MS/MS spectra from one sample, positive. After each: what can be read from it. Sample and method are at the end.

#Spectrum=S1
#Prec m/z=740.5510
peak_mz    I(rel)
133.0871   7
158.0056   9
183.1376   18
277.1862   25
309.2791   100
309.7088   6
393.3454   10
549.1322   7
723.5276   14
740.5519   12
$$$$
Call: Tentative composition C38H78NO12+. Estimated probability 0.60. Retention time: 196 s.
Annotated peaks: 183.1376 C11H19O2+; 309.2791 C20H37O2+; 740.5519 C38H78NO12+ (precursor)

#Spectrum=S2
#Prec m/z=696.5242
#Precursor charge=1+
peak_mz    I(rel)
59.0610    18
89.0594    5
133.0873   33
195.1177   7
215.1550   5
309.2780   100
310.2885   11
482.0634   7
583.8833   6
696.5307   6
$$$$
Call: Tentative composition C36H74NO11+. Estimated probability 0.58. Retention time: 196 s.
Annotated peaks: 89.0594 C4H9O2+; 309.2780 C20H37O2+; 696.5307 C36H74NO11+ (precursor)

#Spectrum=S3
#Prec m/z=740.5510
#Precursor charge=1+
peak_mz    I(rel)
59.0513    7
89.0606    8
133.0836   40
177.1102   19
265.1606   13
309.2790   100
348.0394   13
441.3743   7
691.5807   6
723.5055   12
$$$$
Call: Tentative composition C38H78NO12+. A better scan would help confirm this. Estimated probability 0.79. Retention time: 179 s.
Annotated peaks: 309.2790 C20H37O2+

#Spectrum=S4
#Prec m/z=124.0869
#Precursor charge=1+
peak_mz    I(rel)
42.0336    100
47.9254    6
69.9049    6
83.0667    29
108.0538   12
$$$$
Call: C6H10N3+; most likely C6H9N3 as [M+H]+. No structure assigned. Estimated probability 0.84. Retention time: 143 s.
Ranked candidates for C6H9N3 [M+H]+: Ampyzine, CN(C)c1cnccn1, p=0.30; 2-amino-4,6-dimethylpyrimidine, Cc1cc(C)nc(N)n1, p=0.04; 1-methyl-5-[(E)-prop-1-enyl]-1,2,4-triazole, CC=Cc1ncnn1C, p=0.03; something else, p=0.63
Annotated peaks: 42.0336 C2H4N+ loss of C4H6N2

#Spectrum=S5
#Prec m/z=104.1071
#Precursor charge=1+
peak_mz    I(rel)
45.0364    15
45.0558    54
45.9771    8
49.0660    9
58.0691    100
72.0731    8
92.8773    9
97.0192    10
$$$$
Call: Composition C5H14NO+; not identified further. Some main peaks are unassigned, so the spectrum may be mixed. Retention time: 143 s.

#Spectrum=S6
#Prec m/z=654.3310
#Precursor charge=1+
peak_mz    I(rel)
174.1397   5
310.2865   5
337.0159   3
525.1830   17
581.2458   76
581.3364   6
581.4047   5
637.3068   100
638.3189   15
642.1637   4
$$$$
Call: Tentative composition C33H54NO8P2+. This spectrum alone may not be enough to confirm it. Retention time: 165 s.

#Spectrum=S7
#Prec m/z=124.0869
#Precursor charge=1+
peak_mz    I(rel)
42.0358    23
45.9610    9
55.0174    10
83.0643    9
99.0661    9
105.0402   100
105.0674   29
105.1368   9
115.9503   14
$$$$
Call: C6H10N3+; most likely C6H9N3 as [M+H]+. No structure assigned. Some main peaks are unassigned, so the spectrum may be mixed. Retention time: 179 s.

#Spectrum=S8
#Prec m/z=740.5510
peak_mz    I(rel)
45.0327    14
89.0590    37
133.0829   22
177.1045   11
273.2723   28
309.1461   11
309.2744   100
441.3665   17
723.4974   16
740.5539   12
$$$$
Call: Tentative composition C38H78NO12+. Some main peaks are unassigned, so the spectrum may be mixed. Retention time: 169 s.

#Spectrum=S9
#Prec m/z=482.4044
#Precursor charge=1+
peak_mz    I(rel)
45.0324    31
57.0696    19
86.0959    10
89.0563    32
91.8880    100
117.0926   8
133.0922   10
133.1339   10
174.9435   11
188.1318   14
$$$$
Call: No formula scored well. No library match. Retention time: 138 s.

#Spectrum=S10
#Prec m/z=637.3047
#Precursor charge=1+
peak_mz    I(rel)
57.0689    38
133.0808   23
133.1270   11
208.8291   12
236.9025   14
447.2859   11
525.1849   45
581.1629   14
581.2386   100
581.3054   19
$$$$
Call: Mass differences fit C4H8 to 581.2386. No formula scored well. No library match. Retention time: 167 s.

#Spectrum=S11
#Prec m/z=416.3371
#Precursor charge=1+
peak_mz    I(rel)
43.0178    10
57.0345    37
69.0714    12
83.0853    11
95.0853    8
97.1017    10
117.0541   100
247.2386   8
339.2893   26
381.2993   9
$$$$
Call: Tentative composition C23H46NO5+. Retention time: 191 s.
Annotated peaks: 43.0178 C2H3O+; 83.0853 C6H11+; 95.0853 C7H11+; 97.1017 C7H13+; 117.0541 C5H9O3+; 339.2893 C21H39O3+ loss of C2H7NO2; 381.2993 C23H41O4+ loss of H2O + NH3

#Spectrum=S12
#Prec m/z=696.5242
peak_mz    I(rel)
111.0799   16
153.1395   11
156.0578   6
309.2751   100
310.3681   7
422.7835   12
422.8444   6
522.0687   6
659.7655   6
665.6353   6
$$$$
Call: Tentative composition C36H74NO11+. Some main peaks are unassigned, so the spectrum may be mixed. Retention time: 143 s.

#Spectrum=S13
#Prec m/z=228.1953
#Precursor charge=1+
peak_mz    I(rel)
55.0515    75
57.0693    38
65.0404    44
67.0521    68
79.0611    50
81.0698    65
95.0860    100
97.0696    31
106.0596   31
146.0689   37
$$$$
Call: Composition C13H26NO2+; not identified further. Some main peaks are unassigned, so the spectrum may be mixed. Retention time: 177 s.

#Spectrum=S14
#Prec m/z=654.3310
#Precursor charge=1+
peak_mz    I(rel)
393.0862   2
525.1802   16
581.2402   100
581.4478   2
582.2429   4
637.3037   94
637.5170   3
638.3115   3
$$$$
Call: Tentative composition C33H54NO8P2+. This spectrum alone may not be enough to confirm it. Estimated probability 0.64. Retention time: 157 s.
Ranked candidates for C33H50O8P2 [M+NH4]+: CC(C)(C)c1ccc(OP2(=O)OCC3(CO2)COP(=O)(Oc2ccc(C(C)(C)C)cc2C(C)(C)C)OC3)c(C(C)(C)C)c1, p=0.30; something else, p=0.70
Annotated peaks: 525.1802 C25H35O8P2+; 581.2402 C29H43O8P2+ loss of C4H11N; 637.3037 C33H51O8P2+ loss of NH3

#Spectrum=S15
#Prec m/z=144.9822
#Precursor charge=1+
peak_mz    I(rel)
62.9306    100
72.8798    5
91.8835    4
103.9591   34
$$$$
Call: Likely inorganic or metal-containing ion. Estimated probability 0.65. Retention time: 141 s.

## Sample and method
Preparation in this study: Urine frozen at -80 C; analysed by Q-TOF LC-MS/MS in positive mode; pooled group samples injected at two volumes.
This injection: run type: pooled QC; method: Q-TOF LC-MS/MS positive mode
Study: Metabolomics Workbench ST000329 - GNPS - Minimal change disease and focal segmental sclerosis in urine
